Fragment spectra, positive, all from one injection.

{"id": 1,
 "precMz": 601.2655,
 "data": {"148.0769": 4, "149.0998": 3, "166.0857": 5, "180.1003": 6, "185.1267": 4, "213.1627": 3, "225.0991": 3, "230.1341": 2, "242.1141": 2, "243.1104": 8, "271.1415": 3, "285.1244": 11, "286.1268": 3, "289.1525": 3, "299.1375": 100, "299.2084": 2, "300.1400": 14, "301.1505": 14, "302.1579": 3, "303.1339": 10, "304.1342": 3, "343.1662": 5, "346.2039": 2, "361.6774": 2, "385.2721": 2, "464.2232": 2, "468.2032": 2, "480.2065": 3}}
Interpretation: Ion C33H37N4O7+, likely [M+H]+ of C33H36N4O7; structure open. Likely class: Tetrapyrroles and derivatives. It comes off at 404 s.
Assigned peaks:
- 303.1339 C16H19N2O4+
- 301.1505 C12H21N4O5+
- 299.1375 C17H19N2O3+
- 285.1244 C19H15N3+•
- 166.0857 C9H12NO2+

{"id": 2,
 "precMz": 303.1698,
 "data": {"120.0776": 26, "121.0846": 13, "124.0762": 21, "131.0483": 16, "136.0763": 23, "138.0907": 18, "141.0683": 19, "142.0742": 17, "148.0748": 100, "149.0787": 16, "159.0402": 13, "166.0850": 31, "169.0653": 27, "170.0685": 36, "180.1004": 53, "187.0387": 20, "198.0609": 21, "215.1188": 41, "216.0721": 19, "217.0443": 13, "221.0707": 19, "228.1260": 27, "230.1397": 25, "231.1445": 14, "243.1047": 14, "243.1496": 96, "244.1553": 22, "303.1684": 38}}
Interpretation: [M+H]+ of C17H22N2O3; best candidate, uncertain: trichostatin A, CC(C=CC(=O)NO)=CC(C)C(=O)c1ccc(N(C)C)cc1. It comes off at 390 s.
Ranked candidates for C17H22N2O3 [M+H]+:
- 0.56 trichostatin A, CC(C=CC(=O)NO)=CC(C)C(=O)c1ccc(N(C)C)cc1
- 0.44 other
Assigned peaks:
- 303.1684 C17H23N2O3+ (precursor)
- 243.1496 C15H19N2O+ (C2H4O2 lost)
- 230.1397 C14H18N2O+•
- 228.1260 C14H16N2O+•
- 187.0387 C11H7O3+ (C6H16N2 lost)
- 180.1004 C10H14NO2+ (C7H9NO lost)
- 170.0685 C7H10N2O3+•
- 166.0850 C9H12NO2+ (C8H11NO lost)
- 148.0748 C9H10NO+ (C8H13NO2 lost)
- 138.0907 C8H12NO+ (C9H11NO2 lost)
- 131.0483 C9H7O+ (C8H16N2O2 lost)
- 124.0762 C7H10NO+ (C10H13NO2 lost)
- 121.0846 C5H13O3+ (C12H10N2 lost)

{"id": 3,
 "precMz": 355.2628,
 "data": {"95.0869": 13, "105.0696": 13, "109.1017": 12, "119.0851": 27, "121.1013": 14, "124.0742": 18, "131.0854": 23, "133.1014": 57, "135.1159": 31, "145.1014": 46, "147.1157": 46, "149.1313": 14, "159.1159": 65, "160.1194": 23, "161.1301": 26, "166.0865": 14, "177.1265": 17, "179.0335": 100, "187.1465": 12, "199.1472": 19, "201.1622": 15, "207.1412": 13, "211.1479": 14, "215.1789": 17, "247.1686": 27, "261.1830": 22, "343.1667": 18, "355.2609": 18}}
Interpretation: Ion formula C24H35O2+; adduct and structure open. It comes off at 406 s.
Assigned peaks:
- 355.2609 C24H35O2+ (precursor)
- 261.1830 C17H25O2+ (C7H10 lost)
- 247.1686 C16H23O2+ (C8H12 lost)
- 215.1789 C16H23+ (C8H12O2 lost)
- 211.1479 C16H19+ (C8H16O2 lost)
- 201.1622 C15H21+ (C9H14O2 lost)
- 199.1472 C15H19+ (C9H16O2 lost)
- 187.1465 C14H19+ (C10H16O2 lost)
- 177.1265 C12H17O+ (C12H18O lost)
- 159.1159 C12H15+ (C12H20O2 lost)
- 149.1313 C11H17+
- 147.1157 C11H15+
- 145.1014 C11H13+
- 135.1159 C10H15+
- 133.1014 C10H13+
- 131.0854 C10H11+
- 121.1013 C9H13+
- 119.0851 C9H11+
- 109.1017 C8H13+
- 105.0696 C8H9+

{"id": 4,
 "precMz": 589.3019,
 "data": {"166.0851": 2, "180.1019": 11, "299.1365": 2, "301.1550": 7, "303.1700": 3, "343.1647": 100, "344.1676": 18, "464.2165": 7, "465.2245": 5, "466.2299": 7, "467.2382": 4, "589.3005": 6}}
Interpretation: Ion C33H41N4O6+, likely [M+H]+ of C33H40N4O6; structure open. A better scan would help confirm this. It comes off at 397 s.
Ranked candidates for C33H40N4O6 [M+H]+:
- 0.36 C=CC1=C(C)C(CC2=NC(=Cc3[nH]c(CC4NC(=O)C(C)=C4CC)c(C)c3CCC(=O)O)C(CCC(=O)O)=C2C)NC1=O
- 0.64 other
Assigned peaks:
- 589.3005 C33H41N4O6+ (precursor)
- 466.2299 C26H32N3O5+ (C7H9NO lost)
- 465.2245 C28H33O6+ (C5H8N4 lost)
- 464.2165 C26H30N3O5+ (C7H11NO lost)
- 343.1647 C19H23N2O4+
- 301.1550 C17H21N2O3+
- 180.1019 C10H14NO2+

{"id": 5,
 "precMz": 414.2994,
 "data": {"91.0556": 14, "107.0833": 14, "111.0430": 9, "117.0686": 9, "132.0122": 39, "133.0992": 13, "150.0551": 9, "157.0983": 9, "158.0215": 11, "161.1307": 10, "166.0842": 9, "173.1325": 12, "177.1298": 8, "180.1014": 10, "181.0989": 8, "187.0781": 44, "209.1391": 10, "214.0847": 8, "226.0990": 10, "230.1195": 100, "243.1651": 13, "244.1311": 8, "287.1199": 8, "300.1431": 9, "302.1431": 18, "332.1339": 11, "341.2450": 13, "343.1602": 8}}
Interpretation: Tentative composition C26H40NO3+. A better scan would help confirm this. Some main peaks are unassigned, so the spectrum may be mixed. It comes off at 389 s.

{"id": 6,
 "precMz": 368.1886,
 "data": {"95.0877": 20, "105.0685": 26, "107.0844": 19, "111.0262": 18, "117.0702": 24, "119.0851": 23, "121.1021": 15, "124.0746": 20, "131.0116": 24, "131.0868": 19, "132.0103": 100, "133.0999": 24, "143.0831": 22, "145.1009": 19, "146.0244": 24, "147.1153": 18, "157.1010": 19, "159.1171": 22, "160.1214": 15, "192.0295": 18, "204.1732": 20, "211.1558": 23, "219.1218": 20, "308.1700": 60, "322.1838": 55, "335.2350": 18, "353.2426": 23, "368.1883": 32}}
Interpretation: Tentative composition C19H30NO4S+. It comes off at 400 s.
Assigned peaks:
- 368.1883 C19H30NO4S+ (precursor)
- 322.1838 C18H28NO2S+ (CH2O2 lost)
- 204.1732 C14H22N+ (C5H8O4S lost)
- 192.0295 C9H6NO4+ (C10H24S lost)
- 159.1171 C12H15+
- 157.1010 C12H13+
- 145.1009 C11H13+
- 133.0999 C10H13+
- 132.0103 C4H6NO2S+
- 124.0746 C7H10NO+
- 119.0851 C9H11+
- 117.0702 C9H9+
- 111.0262 C6H7S+
- 107.0844 C8H11+

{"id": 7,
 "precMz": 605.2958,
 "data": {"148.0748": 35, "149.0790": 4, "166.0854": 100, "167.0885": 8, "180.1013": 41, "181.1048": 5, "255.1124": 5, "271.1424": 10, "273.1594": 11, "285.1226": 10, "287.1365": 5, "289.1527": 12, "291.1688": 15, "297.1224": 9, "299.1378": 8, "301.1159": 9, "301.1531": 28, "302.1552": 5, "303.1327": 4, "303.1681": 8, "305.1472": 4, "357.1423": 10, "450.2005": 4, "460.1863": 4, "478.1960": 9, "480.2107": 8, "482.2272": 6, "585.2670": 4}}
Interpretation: Ion C33H41N4O7+, likely [M+H]+ of C33H40N4O7; structure open. It comes off at 389 s.
Assigned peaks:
- 482.2272 C26H32N3O6+ (C7H9NO lost)
- 480.2107 C26H30N3O6+ (C7H11NO lost)
- 478.1960 C26H28N3O6+ (C7H13NO lost)
- 460.1863 C26H26N3O5+ (C7H15NO2 lost)
- 357.1423 C19H21N2O5+
- 303.1681 C17H23N2O3+
- 301.1531 C17H21N2O3+
- 301.1159 C16H17N2O4+
- 299.1378 C17H19N2O3+
- 297.1224 C17H17N2O3+
- 291.1688 C16H23N2O3+
- 289.1527 C16H21N2O3+
- 285.1226 C16H17N2O3+
- 273.1594 C16H21N2O2+
- 271.1424 C16H19N2O2+
- 255.1124 C15H15N2O2+
- 180.1013 C10H14NO2+
- 166.0854 C9H12NO2+
- 148.0748 C9H10NO+

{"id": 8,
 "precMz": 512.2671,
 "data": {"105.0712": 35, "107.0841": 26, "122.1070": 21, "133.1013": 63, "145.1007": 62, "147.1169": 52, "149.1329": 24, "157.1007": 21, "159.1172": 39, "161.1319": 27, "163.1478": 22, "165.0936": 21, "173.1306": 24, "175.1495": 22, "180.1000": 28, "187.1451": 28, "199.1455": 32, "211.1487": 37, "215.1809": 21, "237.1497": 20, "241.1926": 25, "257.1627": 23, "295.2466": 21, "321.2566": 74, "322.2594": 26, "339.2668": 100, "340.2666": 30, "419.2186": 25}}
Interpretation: Tentative composition C26H42NO7S+. It comes off at 403 s.
Ranked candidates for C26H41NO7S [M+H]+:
- 0.13 CC(CCC(=O)NCC(=O)O)C1CCC2C3CC=C4CC(OS(=O)(=O)O)CCC4(C)C3CCC12C
- 0.87 other
Assigned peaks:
- 340.2666 C20H38NOS+ (C6H4O6 lost)
- 339.2668 C24H35O+ (C2H7NO6S lost)
- 321.2566 C24H33+ (C2H9NO7S lost)
- 237.1497 C17H19N+•
- 165.0936 C7H17O2S+
- 163.1478 C12H19+
- 161.1319 C12H17+
- 159.1172 C12H15+
- 157.1007 C12H13+
- 149.1329 C11H17+
- 147.1169 C11H15+
- 145.1007 C11H13+
- 133.1013 C10H13+

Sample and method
Organisms in the study include: Homo sapiens, Rattus norvegicus
MS platform: maXis
Preparation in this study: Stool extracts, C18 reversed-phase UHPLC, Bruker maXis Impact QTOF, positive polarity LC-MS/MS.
Material: stool
Method: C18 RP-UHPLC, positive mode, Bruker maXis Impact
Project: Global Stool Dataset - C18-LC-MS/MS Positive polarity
Keywords: Stool
